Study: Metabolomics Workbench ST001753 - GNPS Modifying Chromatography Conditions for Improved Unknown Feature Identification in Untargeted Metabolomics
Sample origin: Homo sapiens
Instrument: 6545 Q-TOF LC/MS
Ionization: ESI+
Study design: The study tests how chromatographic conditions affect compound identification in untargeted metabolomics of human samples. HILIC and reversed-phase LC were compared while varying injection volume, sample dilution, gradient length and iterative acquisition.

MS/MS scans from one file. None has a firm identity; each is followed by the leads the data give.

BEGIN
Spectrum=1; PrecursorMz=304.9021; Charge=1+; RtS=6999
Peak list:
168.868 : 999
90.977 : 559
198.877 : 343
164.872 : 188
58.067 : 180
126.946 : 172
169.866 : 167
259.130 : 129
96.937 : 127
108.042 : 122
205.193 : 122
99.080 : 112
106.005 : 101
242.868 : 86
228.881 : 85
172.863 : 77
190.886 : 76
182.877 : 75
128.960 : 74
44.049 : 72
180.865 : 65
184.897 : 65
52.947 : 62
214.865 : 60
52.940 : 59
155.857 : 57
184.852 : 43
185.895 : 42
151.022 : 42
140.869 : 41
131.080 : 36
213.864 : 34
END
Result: Reads as inorganic or metal-containing ion.

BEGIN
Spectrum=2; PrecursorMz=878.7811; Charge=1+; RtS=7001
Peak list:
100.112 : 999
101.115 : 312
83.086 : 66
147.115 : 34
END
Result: By mass alone: 100.112 C6H14N+, 83.086 C6H11+.

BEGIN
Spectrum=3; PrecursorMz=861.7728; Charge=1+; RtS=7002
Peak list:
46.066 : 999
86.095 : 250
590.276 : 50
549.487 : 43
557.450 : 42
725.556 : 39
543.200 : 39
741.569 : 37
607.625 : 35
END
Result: By mass alone: 86.095 C5H12N+, 46.066 C2H8N+. Often a marker: 86.095 (leucine or isoleucine immonium); isomers are possible.

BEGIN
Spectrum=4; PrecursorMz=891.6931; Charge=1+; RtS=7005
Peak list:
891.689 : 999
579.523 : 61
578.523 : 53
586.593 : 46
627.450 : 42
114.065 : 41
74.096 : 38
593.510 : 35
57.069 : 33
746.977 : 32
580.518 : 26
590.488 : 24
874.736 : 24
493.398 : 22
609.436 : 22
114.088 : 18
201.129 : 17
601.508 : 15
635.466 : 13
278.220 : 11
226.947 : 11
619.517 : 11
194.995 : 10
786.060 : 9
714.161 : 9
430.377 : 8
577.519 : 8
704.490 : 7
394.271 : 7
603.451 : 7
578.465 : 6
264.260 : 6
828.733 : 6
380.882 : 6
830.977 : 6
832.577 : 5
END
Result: By mass alone: 74.096 C4H12N+, 57.069 C4H9+.

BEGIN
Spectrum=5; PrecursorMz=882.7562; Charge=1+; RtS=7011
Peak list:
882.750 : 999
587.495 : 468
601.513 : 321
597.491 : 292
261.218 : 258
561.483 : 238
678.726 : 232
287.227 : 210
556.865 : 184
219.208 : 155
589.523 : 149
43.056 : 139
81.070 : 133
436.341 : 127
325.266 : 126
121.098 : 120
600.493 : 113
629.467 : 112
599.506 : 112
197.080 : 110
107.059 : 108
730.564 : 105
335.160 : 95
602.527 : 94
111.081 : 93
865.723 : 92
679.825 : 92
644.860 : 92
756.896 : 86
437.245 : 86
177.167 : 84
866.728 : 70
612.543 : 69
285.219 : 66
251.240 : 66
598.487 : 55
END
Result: Tentative composition C56H100NO6+.

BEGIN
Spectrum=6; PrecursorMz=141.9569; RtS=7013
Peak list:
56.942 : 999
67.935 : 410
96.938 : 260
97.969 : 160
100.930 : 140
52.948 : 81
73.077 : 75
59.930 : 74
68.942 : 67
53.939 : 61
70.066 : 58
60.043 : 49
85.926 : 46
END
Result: Reads as inorganic or metal-containing ion.

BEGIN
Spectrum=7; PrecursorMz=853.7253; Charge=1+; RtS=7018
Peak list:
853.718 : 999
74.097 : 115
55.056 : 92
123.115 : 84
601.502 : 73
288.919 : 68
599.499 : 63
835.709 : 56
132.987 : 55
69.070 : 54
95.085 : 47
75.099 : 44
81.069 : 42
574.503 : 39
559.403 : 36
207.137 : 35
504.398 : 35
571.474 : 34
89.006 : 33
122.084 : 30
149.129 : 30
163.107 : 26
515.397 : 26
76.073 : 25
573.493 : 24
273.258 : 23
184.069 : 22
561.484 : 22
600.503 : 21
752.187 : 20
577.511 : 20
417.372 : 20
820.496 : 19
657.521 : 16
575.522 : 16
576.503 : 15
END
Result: By mass alone: 95.085 C7H11+, 74.097 C4H12N+, 69.070 C5H9+.

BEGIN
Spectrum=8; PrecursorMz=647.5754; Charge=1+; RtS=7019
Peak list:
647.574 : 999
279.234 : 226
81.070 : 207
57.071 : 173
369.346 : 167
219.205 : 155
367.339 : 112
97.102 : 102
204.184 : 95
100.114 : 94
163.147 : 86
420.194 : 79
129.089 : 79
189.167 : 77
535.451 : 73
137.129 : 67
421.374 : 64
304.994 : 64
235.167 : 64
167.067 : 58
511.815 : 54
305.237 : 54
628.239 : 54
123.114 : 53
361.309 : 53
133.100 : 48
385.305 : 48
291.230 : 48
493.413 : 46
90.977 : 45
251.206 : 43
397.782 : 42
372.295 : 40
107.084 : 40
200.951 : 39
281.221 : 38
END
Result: By mass alone: 97.102 C7H13+, 81.070 C6H9+.

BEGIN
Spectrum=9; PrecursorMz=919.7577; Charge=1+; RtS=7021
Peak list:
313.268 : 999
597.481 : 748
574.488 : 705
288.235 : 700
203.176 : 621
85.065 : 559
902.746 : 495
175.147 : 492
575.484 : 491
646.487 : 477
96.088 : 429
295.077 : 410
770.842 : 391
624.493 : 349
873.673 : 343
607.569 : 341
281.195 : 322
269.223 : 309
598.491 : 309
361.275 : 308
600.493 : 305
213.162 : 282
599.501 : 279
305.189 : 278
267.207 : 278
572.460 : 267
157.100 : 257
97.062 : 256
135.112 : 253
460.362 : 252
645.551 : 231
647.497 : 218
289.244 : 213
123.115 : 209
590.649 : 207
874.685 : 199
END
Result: By mass alone: 135.112 C5H15N2O2+.

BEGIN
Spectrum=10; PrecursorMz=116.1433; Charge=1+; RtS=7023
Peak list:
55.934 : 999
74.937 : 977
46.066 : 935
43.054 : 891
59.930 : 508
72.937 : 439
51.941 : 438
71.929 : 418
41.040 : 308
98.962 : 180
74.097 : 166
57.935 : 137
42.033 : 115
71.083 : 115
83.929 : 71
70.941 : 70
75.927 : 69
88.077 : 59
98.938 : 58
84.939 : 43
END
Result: Ion C7H18N+, likely [M+H]+ of C7H17N; structure open. Some main peaks are unassigned, so the spectrum may be mixed.

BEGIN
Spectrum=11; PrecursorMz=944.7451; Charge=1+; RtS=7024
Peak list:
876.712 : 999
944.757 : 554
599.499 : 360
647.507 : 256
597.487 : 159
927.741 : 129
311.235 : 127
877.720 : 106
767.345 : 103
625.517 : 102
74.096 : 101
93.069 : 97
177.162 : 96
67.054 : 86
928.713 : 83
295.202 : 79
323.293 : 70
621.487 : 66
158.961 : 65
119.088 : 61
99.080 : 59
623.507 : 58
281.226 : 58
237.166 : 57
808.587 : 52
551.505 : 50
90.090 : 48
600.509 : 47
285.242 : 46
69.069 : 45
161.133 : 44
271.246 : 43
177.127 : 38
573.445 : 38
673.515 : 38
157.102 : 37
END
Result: By mass alone: 93.069 C7H9+, 74.096 C4H12N+, 67.054 C5H7+.

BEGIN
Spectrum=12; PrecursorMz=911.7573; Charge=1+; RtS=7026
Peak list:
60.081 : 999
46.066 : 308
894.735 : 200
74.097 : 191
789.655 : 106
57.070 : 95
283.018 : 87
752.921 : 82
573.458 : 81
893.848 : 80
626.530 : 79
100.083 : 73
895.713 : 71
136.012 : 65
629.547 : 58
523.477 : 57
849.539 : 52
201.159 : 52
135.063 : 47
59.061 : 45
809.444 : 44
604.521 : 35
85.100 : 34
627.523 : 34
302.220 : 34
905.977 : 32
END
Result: Losses from the precursor: NH3 to 894.735. By mass alone: 74.097 C4H12N+, 60.081 C3H10N+, 57.070 C4H9+, 46.066 C2H8N+.

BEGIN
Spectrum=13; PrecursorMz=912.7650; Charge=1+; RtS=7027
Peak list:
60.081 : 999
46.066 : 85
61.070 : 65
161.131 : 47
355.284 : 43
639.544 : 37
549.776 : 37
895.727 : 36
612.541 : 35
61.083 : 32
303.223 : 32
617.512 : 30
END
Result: By mass alone: 60.081 C3H10N+, 46.066 C2H8N+.

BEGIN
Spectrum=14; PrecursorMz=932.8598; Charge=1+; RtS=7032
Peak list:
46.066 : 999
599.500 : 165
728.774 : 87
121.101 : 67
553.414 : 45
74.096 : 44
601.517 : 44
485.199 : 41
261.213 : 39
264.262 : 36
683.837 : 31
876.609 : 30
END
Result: Tentative composition C59H114NO6+.
Assigned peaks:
121.101: C9H13+

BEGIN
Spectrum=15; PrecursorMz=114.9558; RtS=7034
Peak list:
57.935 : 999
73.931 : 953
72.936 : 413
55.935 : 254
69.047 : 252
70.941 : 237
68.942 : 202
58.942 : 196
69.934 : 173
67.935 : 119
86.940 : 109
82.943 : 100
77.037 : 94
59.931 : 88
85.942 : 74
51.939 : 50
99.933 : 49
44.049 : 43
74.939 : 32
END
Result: Reads as inorganic or metal-containing ion.

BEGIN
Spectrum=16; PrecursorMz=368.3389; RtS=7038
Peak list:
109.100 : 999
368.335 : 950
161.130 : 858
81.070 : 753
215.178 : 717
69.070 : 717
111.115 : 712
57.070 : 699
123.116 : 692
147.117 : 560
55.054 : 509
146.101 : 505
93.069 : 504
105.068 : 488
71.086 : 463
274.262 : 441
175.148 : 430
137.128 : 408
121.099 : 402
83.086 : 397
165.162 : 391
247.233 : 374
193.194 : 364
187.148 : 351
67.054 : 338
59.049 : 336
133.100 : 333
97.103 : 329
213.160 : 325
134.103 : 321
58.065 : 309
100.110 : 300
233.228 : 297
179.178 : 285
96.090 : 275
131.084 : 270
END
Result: By mass alone: 147.117 C11H15+, 83.086 C6H11+, 81.070 C6H9+, 71.086 C5H11+, 69.070 C5H9+, 67.054 C5H7+, 59.049 C3H7O+, 58.065 C3H8N+, 57.070 C4H9+, 55.054 C4H7+.
